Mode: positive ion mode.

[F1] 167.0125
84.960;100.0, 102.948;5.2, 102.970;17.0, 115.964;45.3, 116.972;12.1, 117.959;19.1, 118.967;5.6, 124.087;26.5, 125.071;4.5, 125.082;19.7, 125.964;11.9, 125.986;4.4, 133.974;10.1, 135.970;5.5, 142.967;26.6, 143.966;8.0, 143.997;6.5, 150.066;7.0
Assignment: Likely inorganic or metal-containing ion. It comes off at 7.6 min.

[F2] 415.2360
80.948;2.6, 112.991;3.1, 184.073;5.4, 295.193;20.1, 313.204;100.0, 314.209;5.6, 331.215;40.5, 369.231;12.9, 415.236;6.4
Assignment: Neutral losses: CH2O2 to 369.231. Formula candidates: C19H35N4O4S+ 0.37. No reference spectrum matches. It comes off at 7.6 min.

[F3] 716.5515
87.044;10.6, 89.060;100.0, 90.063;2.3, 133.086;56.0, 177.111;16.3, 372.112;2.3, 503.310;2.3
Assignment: Likely formula C36H74O12 ([M+NH4]+, ion C36H78NO12+). It comes off at 7.6 min.
Candidates for C36H74O12 [M+NH4]+, with the chance of each: CCCCCCCCCCCCCCOCCOCCOCCOCCOCCOCCOCCOCCOCCOCCOCCO: 46%; none of these: 54%
Peaks: 87.044 C4H7O2+; 89.060 C4H9O2+; 133.086 C6H13O3+; 177.111 C8H17O4+

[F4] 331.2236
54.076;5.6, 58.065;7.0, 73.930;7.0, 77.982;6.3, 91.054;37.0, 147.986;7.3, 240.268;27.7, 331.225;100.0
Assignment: Tentative composition C19H32NaO3+. Another ion of the same compound would help confirm this. It comes off at 7.7 min.

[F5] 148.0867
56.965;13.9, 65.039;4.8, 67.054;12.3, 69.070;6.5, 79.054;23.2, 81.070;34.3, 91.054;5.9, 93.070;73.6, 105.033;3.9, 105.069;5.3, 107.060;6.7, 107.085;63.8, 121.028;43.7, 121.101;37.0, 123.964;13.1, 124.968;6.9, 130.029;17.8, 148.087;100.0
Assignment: Likely formula C8H9N3 ([M+H]+, ion C8H10N3+). It comes off at 7.7 min.

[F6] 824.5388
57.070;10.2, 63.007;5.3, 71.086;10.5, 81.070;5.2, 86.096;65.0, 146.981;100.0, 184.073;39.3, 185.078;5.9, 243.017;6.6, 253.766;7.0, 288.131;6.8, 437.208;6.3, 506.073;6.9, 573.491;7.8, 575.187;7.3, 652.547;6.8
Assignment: By mass alone: 86.096 C5H12N+, 81.070 C6H9+, 71.086 C5H11+, 57.070 C4H9+. Formula: undetermined. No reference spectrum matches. It comes off at 7.7 min.

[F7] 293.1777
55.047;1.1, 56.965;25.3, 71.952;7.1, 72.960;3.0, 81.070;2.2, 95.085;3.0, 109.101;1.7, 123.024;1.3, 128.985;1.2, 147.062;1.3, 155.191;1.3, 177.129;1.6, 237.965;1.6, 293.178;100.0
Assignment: Likely inorganic or metal-containing ion. It comes off at 7.7 min.

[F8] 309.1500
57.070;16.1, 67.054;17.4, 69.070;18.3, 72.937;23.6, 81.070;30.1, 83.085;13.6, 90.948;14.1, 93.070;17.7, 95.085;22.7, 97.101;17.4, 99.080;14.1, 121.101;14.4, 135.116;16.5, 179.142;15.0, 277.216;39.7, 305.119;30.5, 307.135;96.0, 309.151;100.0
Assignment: By mass alone: 135.116 C10H15+, 121.101 C9H13+, 99.080 C6H11O+, 97.101 C7H13+, 95.085 C7H11+, 93.070 C7H9+, 83.085 C6H11+, 81.070 C6H9+, 69.070 C5H9+, 67.054 C5H7+, 57.070 C4H9+. Formula: undetermined. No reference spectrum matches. It comes off at 7.7 min.

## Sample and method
Organism or sample type: Mus musculus
Instrument: Q Exactive
Preparation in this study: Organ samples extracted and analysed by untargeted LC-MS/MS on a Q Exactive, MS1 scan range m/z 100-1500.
Sex: female
Data set: ABX 3D Mouse Plates 22-28
MassIVE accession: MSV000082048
